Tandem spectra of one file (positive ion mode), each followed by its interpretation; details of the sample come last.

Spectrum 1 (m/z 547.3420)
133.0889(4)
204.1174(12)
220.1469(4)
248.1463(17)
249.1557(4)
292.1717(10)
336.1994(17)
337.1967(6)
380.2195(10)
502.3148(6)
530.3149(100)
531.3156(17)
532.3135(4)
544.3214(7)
Neutral losses: NH3 to 530.3149. Formula candidates: C27H51N2O7S+, score 0.66. If right, neutral C27H47NO7S, [M+NH4]+. If C27H51N2O7S+: main product ions: 530.3149 C27H48NO7S+, 502.3148 C26H48NO6S+, 336.1994 C15H30NO7+. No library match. Retention 164 s.

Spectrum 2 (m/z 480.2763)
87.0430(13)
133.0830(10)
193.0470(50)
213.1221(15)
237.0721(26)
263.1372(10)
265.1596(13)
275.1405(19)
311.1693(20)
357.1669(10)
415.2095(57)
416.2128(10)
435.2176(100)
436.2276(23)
Neutral losses: C2H7N to 435.2176. Small ions: 87.0430 C4H7O2+. No confident formula. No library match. Retention 250 s.

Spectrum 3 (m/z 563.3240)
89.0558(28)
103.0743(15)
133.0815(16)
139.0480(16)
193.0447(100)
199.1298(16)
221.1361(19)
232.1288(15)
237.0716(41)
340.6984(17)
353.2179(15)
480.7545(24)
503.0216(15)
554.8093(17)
Best ion formula, uncertain: C24H51O14+. A better scan would help confirm this. Much of the strong signal is not assigned to this ion. Retention 241 s.

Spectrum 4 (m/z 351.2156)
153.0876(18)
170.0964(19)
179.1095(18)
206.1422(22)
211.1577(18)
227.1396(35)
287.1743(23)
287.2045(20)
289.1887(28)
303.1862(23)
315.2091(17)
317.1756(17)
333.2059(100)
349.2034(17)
Best ion formula, uncertain: C20H31O5+. Much of the strong signal is not assigned to this ion. Retention 223 s.

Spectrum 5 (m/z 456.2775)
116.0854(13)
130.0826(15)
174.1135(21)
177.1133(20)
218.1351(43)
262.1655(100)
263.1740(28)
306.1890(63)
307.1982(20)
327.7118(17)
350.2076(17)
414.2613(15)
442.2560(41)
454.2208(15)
Best ion formula, uncertain: C20H42NO10+. Another ion of the same compound would help confirm this. Retention 156 s.
Peak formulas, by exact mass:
m/z 174.1135 C8H16NO3+
m/z 177.1133 C8H17O4+
m/z 262.1655 C12H24NO5+ loss of C8H18O5
m/z 306.1890 C14H28NO6+ loss of C6H14O4

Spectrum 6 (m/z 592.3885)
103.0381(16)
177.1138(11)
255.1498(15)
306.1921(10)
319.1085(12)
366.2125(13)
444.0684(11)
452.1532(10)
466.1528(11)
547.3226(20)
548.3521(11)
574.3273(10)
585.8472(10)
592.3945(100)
Best ion formula, uncertain: C26H58NO13+. A better scan would help confirm this. Retention 175 s.

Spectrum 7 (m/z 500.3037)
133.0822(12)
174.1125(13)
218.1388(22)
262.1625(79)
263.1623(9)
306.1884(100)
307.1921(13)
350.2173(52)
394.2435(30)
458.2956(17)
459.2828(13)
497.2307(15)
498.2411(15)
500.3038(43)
Best ion formula, uncertain: C22H46NO11+. Another ion of the same compound would help confirm this. Retention 161 s.
Peak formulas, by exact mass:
m/z 174.1125 C8H16NO3+
m/z 218.1388 C10H20NO4+
m/z 262.1625 C12H24NO5+
m/z 263.1623 C16H23O3+
m/z 306.1884 C14H28NO6+ loss of C8H18O5
m/z 350.2173 C16H32NO7+ loss of C6H14O4
m/z 394.2435 C18H36NO8+ loss of C4H10O3
m/z 458.2956 C20H44NO10+ loss of C2H2O
m/z 459.2828 C20H43O11+ loss of C2H3N
m/z 500.3038 precursor

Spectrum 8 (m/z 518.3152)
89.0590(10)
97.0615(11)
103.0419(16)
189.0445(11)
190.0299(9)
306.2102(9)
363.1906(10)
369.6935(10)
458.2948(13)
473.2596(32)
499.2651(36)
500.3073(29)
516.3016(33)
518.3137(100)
Neutral losses: H2O to 500.3073, C2H7N to 473.2596, C2H4O2 to 458.2948. Small ions: 89.0590 C4H9O2+. Often a marker: 89.0590 (polyethylene glycol unit); isomers are possible. No confident formula. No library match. Retention 164 s.

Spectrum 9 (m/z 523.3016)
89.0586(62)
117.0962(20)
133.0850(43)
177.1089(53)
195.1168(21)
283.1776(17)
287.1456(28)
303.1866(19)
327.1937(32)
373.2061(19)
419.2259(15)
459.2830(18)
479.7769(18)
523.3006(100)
Neutral losses: CH2O2 + H2O to 459.2830. Small ions: 89.0586 C4H9O2+. Often a marker: 89.0586 (polyethylene glycol unit); isomers are possible. No confident formula. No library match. Retention 194 s.

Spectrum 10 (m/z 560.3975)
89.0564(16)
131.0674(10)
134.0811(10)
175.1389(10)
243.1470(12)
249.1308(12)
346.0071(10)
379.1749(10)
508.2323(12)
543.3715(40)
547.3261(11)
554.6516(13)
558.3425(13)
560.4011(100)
Neutral losses: NH3 to 543.3715. No confident formula. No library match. Retention 235 s.

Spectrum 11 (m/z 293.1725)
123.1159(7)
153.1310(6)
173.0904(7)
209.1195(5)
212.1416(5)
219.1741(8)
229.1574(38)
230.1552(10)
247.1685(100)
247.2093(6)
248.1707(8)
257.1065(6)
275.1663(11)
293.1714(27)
Likely formula C17H24O4 ([M+H]+, ion C17H25O4+). Retention 230 s.
Peak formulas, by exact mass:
m/z 123.1159 C9H15+ loss of C8H10O4
m/z 219.1741 C15H23O+ loss of C2H2O3
m/z 229.1574 C16H21O+ loss of CH2O2 + H2O
m/z 247.1685 C16H23O2+ loss of CH2O2
m/z 275.1663 C17H23O3+ loss of H2O
m/z 293.1714 precursor

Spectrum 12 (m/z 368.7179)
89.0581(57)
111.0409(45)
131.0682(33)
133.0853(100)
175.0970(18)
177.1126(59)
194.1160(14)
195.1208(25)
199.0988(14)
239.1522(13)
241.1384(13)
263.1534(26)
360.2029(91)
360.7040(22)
Small ions: 89.0581 C4H9O2+. Often a marker: 89.0581 (polyethylene glycol unit); isomers are possible. No confident formula. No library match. Retention 184 s.

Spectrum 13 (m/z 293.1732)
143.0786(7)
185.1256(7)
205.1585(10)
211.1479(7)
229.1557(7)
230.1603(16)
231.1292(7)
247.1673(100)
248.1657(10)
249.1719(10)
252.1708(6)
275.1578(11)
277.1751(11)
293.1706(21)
Best ion formula, uncertain: C17H25O4+. Retention 236 s.
Peak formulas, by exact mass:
m/z 205.1585 C14H21O+ loss of C3H4O3
m/z 211.1479 C16H19+ loss of CH6O4
m/z 229.1557 C16H21O+ loss of CH2O2 + H2O
m/z 247.1673 C16H23O2+ loss of CH2O2

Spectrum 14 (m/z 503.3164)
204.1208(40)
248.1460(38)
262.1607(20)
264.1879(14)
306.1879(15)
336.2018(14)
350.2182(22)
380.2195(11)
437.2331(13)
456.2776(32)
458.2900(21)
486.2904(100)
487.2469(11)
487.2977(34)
Neutral losses: NH3 to 486.2904. Formula candidates: C27H43N4O5+, score 0.10. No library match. Retention 155 s.

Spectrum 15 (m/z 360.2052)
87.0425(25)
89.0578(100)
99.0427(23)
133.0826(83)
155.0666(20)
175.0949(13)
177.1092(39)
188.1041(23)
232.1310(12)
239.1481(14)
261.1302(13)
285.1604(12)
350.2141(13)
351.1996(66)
Small ions: 89.0578 C4H9O2+, 87.0425 C4H7O2+. Often a marker: 89.0578 (polyethylene glycol unit); isomers are possible. No confident formula. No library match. Retention 185 s.

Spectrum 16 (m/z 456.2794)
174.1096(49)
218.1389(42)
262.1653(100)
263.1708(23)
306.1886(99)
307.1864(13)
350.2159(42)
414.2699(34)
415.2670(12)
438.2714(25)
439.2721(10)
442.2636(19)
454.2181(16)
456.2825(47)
Best ion formula, uncertain: C20H42NO10+. Another ion of the same compound would help confirm this. Retention 155 s.
Peak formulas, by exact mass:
m/z 218.1389 C10H20NO4+
m/z 262.1653 C12H24NO5+ loss of C8H18O5
m/z 306.1886 C14H28NO6+ loss of C6H14O4
m/z 307.1864 C18H27O4+ loss of C2H15NO6
m/z 350.2159 C16H32NO7+ loss of C4H10O3
m/z 414.2699 C18H40NO9+ loss of C2H2O
m/z 438.2714 C20H40NO9+ loss of H2O
m/z 442.2636 C19H40NO10+ loss of CH2
m/z 456.2825 precursor

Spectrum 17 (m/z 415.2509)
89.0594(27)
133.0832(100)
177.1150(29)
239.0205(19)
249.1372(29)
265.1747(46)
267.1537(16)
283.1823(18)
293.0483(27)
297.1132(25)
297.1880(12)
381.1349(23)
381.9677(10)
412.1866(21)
Best ion formula, uncertain: C18H39O10+. Much of the strong signal is not assigned to this ion. Retention 158 s.

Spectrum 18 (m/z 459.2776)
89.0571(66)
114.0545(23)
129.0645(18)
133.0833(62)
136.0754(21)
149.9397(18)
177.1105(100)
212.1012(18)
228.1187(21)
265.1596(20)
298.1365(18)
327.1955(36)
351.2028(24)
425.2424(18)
[M+H]+ of C20H42O11; best candidate, uncertain: decaethylene glycol, OCCOCCOCCOCCOCCOCCOCCOCCOCCOCCO. Much of the strong signal is not assigned to this ion. Retention 164 s.

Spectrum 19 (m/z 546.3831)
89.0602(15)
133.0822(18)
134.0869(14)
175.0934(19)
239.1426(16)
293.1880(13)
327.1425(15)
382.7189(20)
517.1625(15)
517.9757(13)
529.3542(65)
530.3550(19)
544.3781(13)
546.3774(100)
Neutral losses: NH3 to 529.3542. Small ions: 89.0602 C4H9O2+. Often a marker: 89.0602 (polyethylene glycol unit); isomers are possible. No confident formula. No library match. Retention 223 s.

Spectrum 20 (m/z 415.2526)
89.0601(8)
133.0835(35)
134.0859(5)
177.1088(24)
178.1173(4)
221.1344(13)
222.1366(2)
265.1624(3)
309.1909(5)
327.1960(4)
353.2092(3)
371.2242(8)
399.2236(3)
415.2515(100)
Composition C18H39O10+; not identified further. A better scan would help confirm this. Retention 154 s.

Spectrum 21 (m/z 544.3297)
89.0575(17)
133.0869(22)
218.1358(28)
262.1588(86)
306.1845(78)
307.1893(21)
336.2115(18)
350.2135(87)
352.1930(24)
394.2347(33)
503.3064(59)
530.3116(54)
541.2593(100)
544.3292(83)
Best ion formula, uncertain: C24H50NO12+. Another ion of the same compound would help confirm this. Retention 168 s.
Peak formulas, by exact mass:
m/z 133.0869 C6H13O3+
m/z 262.1588 C19H20N+
m/z 350.2135 C16H32NO7+ loss of C8H18O5
m/z 352.1930 C15H30NO8+ loss of C9H20O4
m/z 503.3064 C22H47O12+ loss of C2H3N
m/z 530.3116 C23H48NO12+ loss of CH2
m/z 544.3292 precursor

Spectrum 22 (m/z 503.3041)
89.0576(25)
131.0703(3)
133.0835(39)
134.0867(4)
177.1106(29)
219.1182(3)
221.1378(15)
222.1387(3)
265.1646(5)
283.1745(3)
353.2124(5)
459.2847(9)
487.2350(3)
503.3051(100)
[M+H]+ of C22H46O12: undecaethylene glycol, OCCOCCOCCOCCOCCOCCOCCOCCOCCOCCOCCO. Retention 166 s.

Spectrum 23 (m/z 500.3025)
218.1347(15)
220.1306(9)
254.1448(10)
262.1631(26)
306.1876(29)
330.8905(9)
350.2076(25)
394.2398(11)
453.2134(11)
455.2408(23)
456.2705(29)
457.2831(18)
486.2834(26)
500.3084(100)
Best ion formula, uncertain: C22H46NO11+. Another ion of the same compound would help confirm this. Retention 153 s.

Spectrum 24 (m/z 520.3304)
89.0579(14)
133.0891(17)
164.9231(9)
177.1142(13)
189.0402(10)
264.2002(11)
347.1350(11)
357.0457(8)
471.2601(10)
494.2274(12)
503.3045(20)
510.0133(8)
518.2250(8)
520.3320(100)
Composition C22H50NO12+; not identified further. A better scan would help confirm this. Retention 171 s.

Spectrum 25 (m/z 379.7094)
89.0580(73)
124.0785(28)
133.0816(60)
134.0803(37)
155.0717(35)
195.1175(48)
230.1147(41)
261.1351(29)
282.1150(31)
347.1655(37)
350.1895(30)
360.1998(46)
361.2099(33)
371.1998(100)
Small ions: 134.0803 C5H12NO3+, 89.0580 C4H9O2+. Often a marker: 89.0580 (polyethylene glycol unit); isomers are possible. No confident formula. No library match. Retention 185 s.

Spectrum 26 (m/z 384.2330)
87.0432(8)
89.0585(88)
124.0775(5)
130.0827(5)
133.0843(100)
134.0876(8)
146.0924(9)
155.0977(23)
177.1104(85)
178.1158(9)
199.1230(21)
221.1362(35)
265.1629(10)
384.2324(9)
Best ion formula, uncertain: C18H35NNaO6+. Another ion of the same compound would help confirm this. Retention 193 s.
Peak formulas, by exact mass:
m/z 87.0432 C4H7O2+
m/z 89.0585 C4H9O2+
m/z 133.0843 C6H13O3+
m/z 146.0924 C8H13NNa+
m/z 177.1104 C8H17O4+
m/z 221.1362 C10H21O5+ loss of C8H14NNaO
m/z 265.1629 C12H25O6+ loss of C6H10NNa
m/z 384.2324 precursor

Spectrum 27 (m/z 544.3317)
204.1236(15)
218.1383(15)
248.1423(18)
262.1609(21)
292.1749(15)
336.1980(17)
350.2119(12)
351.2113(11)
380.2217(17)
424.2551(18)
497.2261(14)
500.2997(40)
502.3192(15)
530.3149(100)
Best ion formula, uncertain: C24H50NO12+. Another ion of the same compound would help confirm this. Retention 161 s.
Peak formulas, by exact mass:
m/z 204.1236 C9H18NO4+
m/z 218.1383 C10H20NO4+
m/z 248.1423 C18H18N+
m/z 262.1609 C19H20N+
m/z 292.1749 C13H26NO6+
m/z 336.1980 C15H30NO7+
m/z 424.2551 C19H38NO9+ loss of C5H12O3
m/z 502.3192 C22H48NO11+ loss of C2H2O
m/z 530.3149 C23H48NO12+ loss of CH2

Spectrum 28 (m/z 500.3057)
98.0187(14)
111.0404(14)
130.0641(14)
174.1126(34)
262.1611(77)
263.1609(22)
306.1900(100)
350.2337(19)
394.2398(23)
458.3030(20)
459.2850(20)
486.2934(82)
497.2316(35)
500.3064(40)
Best ion formula, uncertain: C22H46NO11+. Another ion of the same compound would help confirm this. Retention 163 s.
Peak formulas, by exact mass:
m/z 130.0641 C9H8N+
m/z 174.1126 C8H16NO3+
m/z 262.1611 C19H20N+
m/z 263.1609 C16H23O3+
m/z 306.1900 C14H28NO6+ loss of C8H18O5
m/z 350.2337 C20H32NO4+ loss of C2H14O7
m/z 394.2398 C18H36NO8+ loss of C4H10O3
m/z 486.2934 C21H44NO11+ loss of CH2
m/z 500.3064 precursor

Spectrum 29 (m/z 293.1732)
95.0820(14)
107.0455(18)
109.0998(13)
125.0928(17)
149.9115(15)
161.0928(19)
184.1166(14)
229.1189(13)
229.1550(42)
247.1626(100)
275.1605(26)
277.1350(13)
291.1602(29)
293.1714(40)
Best ion formula, uncertain: C17H25O4+. A better scan would help confirm this. Much of the strong signal is not assigned to this ion. Retention 237 s.

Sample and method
Organism: Homo sapiens
Acquired on: maXis
Preparation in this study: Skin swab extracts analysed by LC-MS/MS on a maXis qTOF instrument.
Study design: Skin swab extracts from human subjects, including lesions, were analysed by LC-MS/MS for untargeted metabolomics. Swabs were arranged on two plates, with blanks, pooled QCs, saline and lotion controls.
Sample: material: skin swab extract
Project: skin swabs
Keywords: skin swabs, lesions
